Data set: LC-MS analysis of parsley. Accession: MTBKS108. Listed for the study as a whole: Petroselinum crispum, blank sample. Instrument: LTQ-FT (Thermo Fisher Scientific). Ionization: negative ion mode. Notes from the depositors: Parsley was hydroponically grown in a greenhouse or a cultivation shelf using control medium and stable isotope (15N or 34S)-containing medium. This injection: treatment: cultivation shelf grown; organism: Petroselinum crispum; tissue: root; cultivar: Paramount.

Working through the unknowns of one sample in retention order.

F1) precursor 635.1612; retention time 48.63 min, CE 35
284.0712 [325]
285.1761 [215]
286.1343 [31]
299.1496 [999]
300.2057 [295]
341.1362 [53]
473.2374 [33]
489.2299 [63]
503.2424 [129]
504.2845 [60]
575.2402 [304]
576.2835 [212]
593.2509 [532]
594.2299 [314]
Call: Best ion formula, uncertain: C29H31O16-. This scan alone may not settle the call. Much of the strong signal is not assigned to this ion.

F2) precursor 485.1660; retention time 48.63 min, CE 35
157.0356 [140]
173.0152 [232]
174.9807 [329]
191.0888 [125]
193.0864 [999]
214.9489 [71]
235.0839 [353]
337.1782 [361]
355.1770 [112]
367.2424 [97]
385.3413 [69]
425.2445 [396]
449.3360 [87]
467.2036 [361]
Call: Best ion formula, uncertain: C22H29O12-. Much of the strong signal is not assigned to this ion.

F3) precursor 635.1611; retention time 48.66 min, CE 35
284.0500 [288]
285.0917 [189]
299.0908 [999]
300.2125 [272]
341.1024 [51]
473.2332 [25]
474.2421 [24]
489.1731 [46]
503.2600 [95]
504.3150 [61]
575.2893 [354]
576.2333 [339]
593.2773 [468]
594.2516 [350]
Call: The ion is C29H31O16-. This scan alone may not settle the call. Much of the strong signal is not assigned to this ion.

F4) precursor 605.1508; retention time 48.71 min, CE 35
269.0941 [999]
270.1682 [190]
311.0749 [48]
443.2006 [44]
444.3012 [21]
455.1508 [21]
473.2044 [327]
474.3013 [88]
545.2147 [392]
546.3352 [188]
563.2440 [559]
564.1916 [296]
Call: The ion is C28H29O15-. This scan alone may not settle the call. Much of the strong signal is not assigned to this ion.

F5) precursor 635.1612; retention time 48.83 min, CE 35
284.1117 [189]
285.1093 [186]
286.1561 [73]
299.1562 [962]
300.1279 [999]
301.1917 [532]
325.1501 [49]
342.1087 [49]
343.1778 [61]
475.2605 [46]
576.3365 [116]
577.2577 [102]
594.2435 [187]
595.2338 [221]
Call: The ion is C29H31O16-. This scan alone may not settle the call. Much of the strong signal is not assigned to this ion.

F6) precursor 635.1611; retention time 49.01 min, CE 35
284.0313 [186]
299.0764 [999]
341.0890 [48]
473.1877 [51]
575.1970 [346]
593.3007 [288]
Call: Best ion formula, uncertain: C29H31O16-. (p = 0.80).
Ranked candidates for C29H32O16 [M-H]-: Multiflorin A, CC(=O)OCC1OC(OC2C(C)OC(Oc3c(-c4ccc(O)cc4)oc4cc(O)cc(O)c4c3=O)C(O)C2O)C(O)C(O)C1O 10%; CC(=O)OCC1OC(OC2C(O)C(C)OC(Oc3c(-c4ccc(O)cc4)oc4cc(O)cc(O)c4c3=O)C2O)C(O)C(O)C1O 4%; not listed 86%
Peaks: 299.0764: C13H15O8-; 341.0890: C15H17O9-

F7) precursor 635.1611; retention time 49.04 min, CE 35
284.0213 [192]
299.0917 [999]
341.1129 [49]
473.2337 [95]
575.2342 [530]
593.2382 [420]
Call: Best ion formula, uncertain: C29H31O16-. This scan alone may not settle the call. Much of the strong signal is not assigned to this ion.

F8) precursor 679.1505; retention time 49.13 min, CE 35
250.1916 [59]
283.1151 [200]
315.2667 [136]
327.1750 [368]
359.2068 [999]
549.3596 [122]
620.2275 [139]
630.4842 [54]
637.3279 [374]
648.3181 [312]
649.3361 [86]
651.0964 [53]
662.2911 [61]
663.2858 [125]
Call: The ion is C30H31O18-. This scan alone may not settle the call.
